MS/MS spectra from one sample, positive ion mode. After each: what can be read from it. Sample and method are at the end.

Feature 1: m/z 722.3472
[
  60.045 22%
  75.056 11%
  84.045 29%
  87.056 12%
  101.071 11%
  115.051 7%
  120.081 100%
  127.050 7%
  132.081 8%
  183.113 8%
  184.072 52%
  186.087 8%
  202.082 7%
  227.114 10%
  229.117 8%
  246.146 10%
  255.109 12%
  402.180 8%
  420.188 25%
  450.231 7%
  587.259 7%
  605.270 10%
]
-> Fragments with one fitting formula: 132.081 C9H10N+, 127.050 C5H7N2O2+, 120.081 C8H10N+, 101.071 C4H9N2O+, 87.056 C3H7N2O+, 84.045 C4H6NO+, 75.056 C2H7N2O+, 60.045 C2H6NO+. Commonly read as 120.081 (phenylalanine immonium), 84.045 (glutamate or glutamine fragment), though other structures fit. Observed at 186 s.

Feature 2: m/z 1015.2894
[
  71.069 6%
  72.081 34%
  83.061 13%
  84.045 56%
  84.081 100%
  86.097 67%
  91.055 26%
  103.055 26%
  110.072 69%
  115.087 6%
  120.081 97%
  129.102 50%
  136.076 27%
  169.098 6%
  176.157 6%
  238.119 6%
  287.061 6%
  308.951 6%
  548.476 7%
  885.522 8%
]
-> Fragments with one fitting formula: 169.098 C8H13N2O2+, 120.081 C8H10N+, 115.087 C5H11N2O+, 110.072 C5H8N3+, 103.055 C8H7+, 91.055 C7H7+, 86.097 C5H12N+, 84.081 C5H10N+, 84.045 C4H6NO+, 83.061 C4H7N2+, 72.081 C4H10N+. Commonly read as 120.081 (phenylalanine immonium), 110.072 (histidine immonium), 91.055 (benzyl or tropylium), though other structures fit. Observed at 295 s.

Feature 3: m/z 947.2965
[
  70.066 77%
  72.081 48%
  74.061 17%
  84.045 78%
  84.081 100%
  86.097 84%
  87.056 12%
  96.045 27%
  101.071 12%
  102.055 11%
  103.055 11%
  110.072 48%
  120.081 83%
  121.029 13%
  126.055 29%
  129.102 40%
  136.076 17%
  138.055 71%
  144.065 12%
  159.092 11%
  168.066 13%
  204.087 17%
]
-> Fragments with one fitting formula: 159.092 C10H11N2+, 144.065 C6H10NO3+, 136.076 C8H10NO+, 120.081 C8H10N+, 110.072 C5H8N3+, 103.055 C8H7+, 102.055 C4H8NO2+, 101.071 C4H9N2O+, 96.045 C5H6NO+, 87.056 C3H7N2O+, 86.097 C5H12N+, 84.081 C5H10N+, 84.045 C4H6NO+, 74.061 C3H8NO+, 72.081 C4H10N+, 70.066 C4H8N+. Commonly read as 136.076 (tyrosine immonium), 120.081 (phenylalanine immonium), 110.072 (histidine immonium), though other structures fit. Observed at 312 s.

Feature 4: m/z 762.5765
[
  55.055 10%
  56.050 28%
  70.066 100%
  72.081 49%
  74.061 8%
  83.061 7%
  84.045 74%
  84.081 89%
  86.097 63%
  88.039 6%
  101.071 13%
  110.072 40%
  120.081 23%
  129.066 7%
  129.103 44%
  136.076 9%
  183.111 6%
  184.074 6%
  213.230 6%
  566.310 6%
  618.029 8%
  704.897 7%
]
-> Fragments with one fitting formula: 136.076 C8H10NO+, 129.103 C6H13N2O+, 129.066 C5H9N2O2+, 120.081 C8H10N+, 110.072 C5H8N3+, 101.071 C4H9N2O+, 88.039 C3H6NO2+, 86.097 C5H12N+, 84.081 C5H10N+, 84.045 C4H6NO+, 83.061 C4H7N2+, 74.061 C3H8NO+, 72.081 C4H10N+, 70.066 C4H8N+, 56.050 C3H6N+, 55.055 C4H7+. Commonly read as 120.081 (phenylalanine immonium), 110.072 (histidine immonium), 84.081 (lysine or pipecolate immonium), though other structures fit. Observed at 314 s.

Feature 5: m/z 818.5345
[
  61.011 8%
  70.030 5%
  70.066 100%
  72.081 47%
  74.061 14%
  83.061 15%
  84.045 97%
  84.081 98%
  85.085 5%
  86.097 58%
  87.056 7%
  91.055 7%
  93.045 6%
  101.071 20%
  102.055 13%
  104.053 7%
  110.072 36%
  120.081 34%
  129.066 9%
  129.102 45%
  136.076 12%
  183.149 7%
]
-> Fragments with one fitting formula: 136.076 C8H10NO+, 129.066 C5H9N2O2+, 120.081 C8H10N+, 110.072 C5H8N3+, 102.055 C4H8NO2+, 101.071 C4H9N2O+, 93.045 C5H5N2+, 91.055 C7H7+, 87.056 C3H7N2O+, 86.097 C5H12N+, 84.081 C5H10N+, 84.045 C4H6NO+, 83.061 C4H7N2+, 74.061 C3H8NO+, 72.081 C4H10N+, 70.066 C4H8N+, 70.030 C3H4NO+. Commonly read as 120.081 (phenylalanine immonium), 110.072 (histidine immonium), 86.097 (leucine or isoleucine immonium), though other structures fit. Observed at 316 s.

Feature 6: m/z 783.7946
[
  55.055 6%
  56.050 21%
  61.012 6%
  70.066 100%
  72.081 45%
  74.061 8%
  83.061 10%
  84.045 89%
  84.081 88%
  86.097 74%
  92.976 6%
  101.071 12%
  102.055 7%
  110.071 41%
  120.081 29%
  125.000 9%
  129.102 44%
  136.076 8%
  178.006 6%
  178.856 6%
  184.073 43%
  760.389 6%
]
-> Fragments with one fitting formula: 120.081 C8H10N+, 110.071 C5H8N3+, 102.055 C4H8NO2+, 101.071 C4H9N2O+, 86.097 C5H12N+, 84.081 C5H10N+, 84.045 C4H6NO+, 83.061 C4H7N2+, 74.061 C3H8NO+, 72.081 C4H10N+, 70.066 C4H8N+, 56.050 C3H6N+, 55.055 C4H7+. Commonly read as 120.081 (phenylalanine immonium), 110.071 (histidine immonium), 84.081 (lysine or pipecolate immonium), though other structures fit. Observed at 317 s.

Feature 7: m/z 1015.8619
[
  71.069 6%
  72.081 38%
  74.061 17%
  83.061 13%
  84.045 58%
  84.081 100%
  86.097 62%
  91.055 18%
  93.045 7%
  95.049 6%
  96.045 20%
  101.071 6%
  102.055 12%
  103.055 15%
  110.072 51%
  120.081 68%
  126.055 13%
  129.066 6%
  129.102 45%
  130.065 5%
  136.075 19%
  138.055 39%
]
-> Fragments with one fitting formula: 130.065 C9H8N+, 129.066 C5H9N2O2+, 120.081 C8H10N+, 110.072 C5H8N3+, 103.055 C8H7+, 102.055 C4H8NO2+, 101.071 C4H9N2O+, 96.045 C5H6NO+, 95.049 C6H7O+, 93.045 C5H5N2+, 91.055 C7H7+, 86.097 C5H12N+, 84.081 C5H10N+, 84.045 C4H6NO+, 83.061 C4H7N2+, 74.061 C3H8NO+, 72.081 C4H10N+. Commonly read as 120.081 (phenylalanine immonium), 110.072 (histidine immonium), 91.055 (benzyl or tropylium), though other structures fit. Observed at 321 s.

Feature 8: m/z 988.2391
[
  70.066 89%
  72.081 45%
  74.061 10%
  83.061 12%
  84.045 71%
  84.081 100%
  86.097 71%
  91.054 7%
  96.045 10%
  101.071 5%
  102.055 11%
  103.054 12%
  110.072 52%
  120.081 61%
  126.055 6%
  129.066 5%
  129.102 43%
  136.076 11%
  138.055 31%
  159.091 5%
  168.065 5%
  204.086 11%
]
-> Fragments with one fitting formula: 129.066 C5H9N2O2+, 120.081 C8H10N+, 110.072 C5H8N3+, 103.054 C8H7+, 102.055 C4H8NO2+, 101.071 C4H9N2O+, 96.045 C5H6NO+, 91.054 C7H7+, 86.097 C5H12N+, 84.081 C5H10N+, 84.045 C4H6NO+, 83.061 C4H7N2+, 74.061 C3H8NO+, 72.081 C4H10N+, 70.066 C4H8N+. Commonly read as 120.081 (phenylalanine immonium), 110.072 (histidine immonium), 86.097 (leucine or isoleucine immonium), though other structures fit. Observed at 322 s.

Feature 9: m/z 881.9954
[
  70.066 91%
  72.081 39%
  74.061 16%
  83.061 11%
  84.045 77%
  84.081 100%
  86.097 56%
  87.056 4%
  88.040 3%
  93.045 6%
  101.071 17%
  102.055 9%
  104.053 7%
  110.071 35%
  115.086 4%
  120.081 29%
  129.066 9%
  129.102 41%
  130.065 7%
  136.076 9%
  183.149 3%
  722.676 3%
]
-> Fragments with one fitting formula: 130.065 C9H8N+, 129.066 C5H9N2O2+, 120.081 C8H10N+, 110.071 C5H8N3+, 102.055 C4H8NO2+, 101.071 C4H9N2O+, 93.045 C5H5N2+, 86.097 C5H12N+, 84.081 C5H10N+, 84.045 C4H6NO+, 83.061 C4H7N2+, 74.061 C3H8NO+, 72.081 C4H10N+, 70.066 C4H8N+. Commonly read as 120.081 (phenylalanine immonium), 110.071 (histidine immonium), 86.097 (leucine or isoleucine immonium), though other structures fit. Observed at 323 s.

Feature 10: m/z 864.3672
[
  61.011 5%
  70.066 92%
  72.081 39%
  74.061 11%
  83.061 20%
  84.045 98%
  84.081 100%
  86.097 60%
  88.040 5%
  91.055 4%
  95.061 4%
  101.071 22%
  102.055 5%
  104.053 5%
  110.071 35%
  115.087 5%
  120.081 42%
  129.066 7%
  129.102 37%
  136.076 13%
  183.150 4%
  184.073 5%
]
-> Fragments with one fitting formula: 129.066 C5H9N2O2+, 120.081 C8H10N+, 115.087 C5H11N2O+, 110.071 C5H8N3+, 101.071 C4H9N2O+, 88.040 C3H6NO2+, 86.097 C5H12N+, 84.081 C5H10N+, 84.045 C4H6NO+, 83.061 C4H7N2+, 74.061 C3H8NO+, 72.081 C4H10N+, 70.066 C4H8N+. Commonly read as 120.081 (phenylalanine immonium), 110.071 (histidine immonium), 84.081 (lysine or pipecolate immonium), though other structures fit. Observed at 345 s.

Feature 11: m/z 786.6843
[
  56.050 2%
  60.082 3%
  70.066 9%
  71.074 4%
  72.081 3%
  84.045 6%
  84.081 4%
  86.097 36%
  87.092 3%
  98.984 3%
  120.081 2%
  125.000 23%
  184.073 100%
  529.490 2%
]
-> Fragments with one fitting formula: 86.097 C5H12N+, 84.045 C4H6NO+, 70.066 C4H8N+. Observed at 354 s.

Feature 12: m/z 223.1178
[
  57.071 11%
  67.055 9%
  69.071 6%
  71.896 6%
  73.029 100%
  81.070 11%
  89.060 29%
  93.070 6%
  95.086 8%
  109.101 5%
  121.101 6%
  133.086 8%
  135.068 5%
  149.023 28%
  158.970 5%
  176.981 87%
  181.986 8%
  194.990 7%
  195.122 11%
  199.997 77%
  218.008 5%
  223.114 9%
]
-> [M+H]+ of C9H18O6, probably 2-[2-[2-(2-hydroxyethoxy)ethoxy]ethoxy]ethyl formate, O=COCCOCCOCCOCCO. Much of the strong signal is not assigned to this ion. Observed at 420 s.

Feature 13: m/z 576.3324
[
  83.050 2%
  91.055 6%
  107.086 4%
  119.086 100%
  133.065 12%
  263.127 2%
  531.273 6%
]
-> Fragments with one fitting formula: 119.086 C9H11+, 91.055 C7H7+. Observed at 499 s.

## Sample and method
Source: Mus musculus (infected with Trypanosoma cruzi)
Mass spectrometer: Q Exactive
Study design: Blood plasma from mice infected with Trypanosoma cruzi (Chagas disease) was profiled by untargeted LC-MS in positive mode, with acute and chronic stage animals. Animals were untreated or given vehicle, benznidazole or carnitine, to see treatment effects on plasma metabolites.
Extract: methanol (100%)
Latitude and longitude as deposited: 35.19 N, 97.44 W
Material: blood plasma
Treatment: carnitine
Method: polar C18, positive mode, Q Exactive
Health: acute Chagas disease
Project: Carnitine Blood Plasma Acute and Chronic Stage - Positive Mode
